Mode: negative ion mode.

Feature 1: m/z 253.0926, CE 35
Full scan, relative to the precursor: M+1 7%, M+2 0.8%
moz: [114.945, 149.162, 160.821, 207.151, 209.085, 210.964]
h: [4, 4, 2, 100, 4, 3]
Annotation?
Tentative composition C9H17O8-. Much of the strong signal is not assigned to this ion. RT = 20.8 min

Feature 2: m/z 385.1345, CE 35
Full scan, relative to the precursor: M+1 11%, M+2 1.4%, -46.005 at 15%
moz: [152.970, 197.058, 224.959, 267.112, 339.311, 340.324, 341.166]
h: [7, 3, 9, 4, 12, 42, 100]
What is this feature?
Tentative composition C14H25O12-. This ion alone may not settle the call. Much of the strong signal is not assigned to this ion. RT = 21.3 min

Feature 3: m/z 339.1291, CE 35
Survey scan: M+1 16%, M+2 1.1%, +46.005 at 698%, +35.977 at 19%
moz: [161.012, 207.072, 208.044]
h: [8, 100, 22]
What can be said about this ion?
Tentative composition C13H23O10-. This scan alone may not settle the call. RT = 20.8 min

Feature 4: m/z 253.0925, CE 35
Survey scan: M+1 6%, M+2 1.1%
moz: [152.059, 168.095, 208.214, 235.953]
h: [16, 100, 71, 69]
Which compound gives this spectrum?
Tentative composition C9H17O8-. This scan alone may not settle the call. Much of the strong signal is not assigned to this ion. RT = 21.0 min

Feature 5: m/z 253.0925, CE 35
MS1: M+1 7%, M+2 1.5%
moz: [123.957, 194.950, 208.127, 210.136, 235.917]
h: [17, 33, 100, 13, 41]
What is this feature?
Tentative composition C9H17O8-. This scan alone may not settle the call. Much of the strong signal is not assigned to this ion. RT = 21.1 min

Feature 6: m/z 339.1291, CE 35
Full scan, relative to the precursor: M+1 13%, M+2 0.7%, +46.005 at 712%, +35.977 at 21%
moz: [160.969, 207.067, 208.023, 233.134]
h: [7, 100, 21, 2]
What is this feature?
Likely formula C13H24O10 ([M-H]-, ion C13H23O10-). Class: Organooxygen compounds. This scan alone may not settle the call. RT = 21.4 min.
Peak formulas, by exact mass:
- m/z 207.067 C11H11O4-

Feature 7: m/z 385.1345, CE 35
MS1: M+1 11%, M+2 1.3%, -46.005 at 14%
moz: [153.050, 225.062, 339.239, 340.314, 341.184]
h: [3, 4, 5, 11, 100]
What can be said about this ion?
Tentative composition C14H25O12-. This ion alone may not settle the call. Much of the strong signal is not assigned to this ion. RT = 20.8 min

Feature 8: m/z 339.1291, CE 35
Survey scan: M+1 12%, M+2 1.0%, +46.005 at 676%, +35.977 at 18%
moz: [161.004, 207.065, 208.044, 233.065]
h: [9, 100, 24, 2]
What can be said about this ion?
The ion is C13H23O10-. This scan alone may not settle the call. RT = 21.3 min

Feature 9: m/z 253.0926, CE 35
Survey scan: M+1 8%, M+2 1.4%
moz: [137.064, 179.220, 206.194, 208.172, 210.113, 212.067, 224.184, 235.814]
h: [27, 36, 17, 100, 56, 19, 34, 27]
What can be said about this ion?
Tentative composition C9H17O8-. Much of the strong signal is not assigned to this ion. RT = 21.0 min

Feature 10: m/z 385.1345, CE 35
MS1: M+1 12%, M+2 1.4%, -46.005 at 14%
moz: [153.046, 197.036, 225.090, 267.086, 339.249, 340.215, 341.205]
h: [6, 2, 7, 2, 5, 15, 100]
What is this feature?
Tentative composition C14H25O12-. This ion alone may not settle the call. Much of the strong signal is not assigned to this ion. RT = 20.9 min

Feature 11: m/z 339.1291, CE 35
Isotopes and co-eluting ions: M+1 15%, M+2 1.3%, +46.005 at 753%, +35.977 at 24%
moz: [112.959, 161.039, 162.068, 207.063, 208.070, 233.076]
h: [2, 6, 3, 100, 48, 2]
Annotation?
Tentative composition C13H23O10-. This scan alone may not settle the call. Much of the strong signal is not assigned to this ion. RT = 20.8 min

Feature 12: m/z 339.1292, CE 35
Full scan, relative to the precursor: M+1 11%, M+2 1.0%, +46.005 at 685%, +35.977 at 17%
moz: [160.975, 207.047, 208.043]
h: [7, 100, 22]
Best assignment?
The ion is C13H23O10-. This scan alone may not settle the call. Much of the strong signal is not assigned to this ion. RT = 21.3 min

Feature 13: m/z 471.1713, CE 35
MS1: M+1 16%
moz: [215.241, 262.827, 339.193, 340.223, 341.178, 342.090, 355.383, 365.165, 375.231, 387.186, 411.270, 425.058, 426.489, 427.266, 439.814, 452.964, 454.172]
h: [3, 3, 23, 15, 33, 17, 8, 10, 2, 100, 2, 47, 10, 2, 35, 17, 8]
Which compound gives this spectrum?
Tentative composition C18H31O14-. This scan alone may not settle the call. Much of the strong signal is not assigned to this ion. RT = 21.4 min

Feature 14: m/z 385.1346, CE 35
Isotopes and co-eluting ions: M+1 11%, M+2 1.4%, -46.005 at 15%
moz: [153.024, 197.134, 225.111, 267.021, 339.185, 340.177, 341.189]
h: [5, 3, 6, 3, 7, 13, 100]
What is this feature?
Tentative composition C14H25O12-. This ion alone may not settle the call. Much of the strong signal is not assigned to this ion. RT = 20.9 min

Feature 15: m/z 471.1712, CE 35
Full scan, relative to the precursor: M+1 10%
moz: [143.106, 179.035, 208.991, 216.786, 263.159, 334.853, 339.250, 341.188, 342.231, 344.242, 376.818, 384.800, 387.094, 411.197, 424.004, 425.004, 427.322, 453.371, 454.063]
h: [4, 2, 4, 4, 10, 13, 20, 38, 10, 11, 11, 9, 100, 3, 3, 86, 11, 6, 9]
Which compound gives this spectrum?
Tentative composition C18H31O14-. This scan alone may not settle the call. Much of the strong signal is not assigned to this ion. RT = 21.3 min

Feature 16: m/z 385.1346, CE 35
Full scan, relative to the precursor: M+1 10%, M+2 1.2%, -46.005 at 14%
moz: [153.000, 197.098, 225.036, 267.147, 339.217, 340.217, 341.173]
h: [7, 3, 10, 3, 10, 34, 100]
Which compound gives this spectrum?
Tentative composition C14H25O12-. This ion alone may not settle the call. Much of the strong signal is not assigned to this ion. RT = 21.4 min

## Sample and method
Listed for the study as a whole: Petroselinum crispum, blank sample
Mass spectrometer: LTQ-FT (Thermo Fisher Scientific)
Run details: cultivar: Paramount; treatment: cultivation shelf grown; tissue: shoot; organism: Petroselinum crispum
Data set: LC-MS analysis of parsley
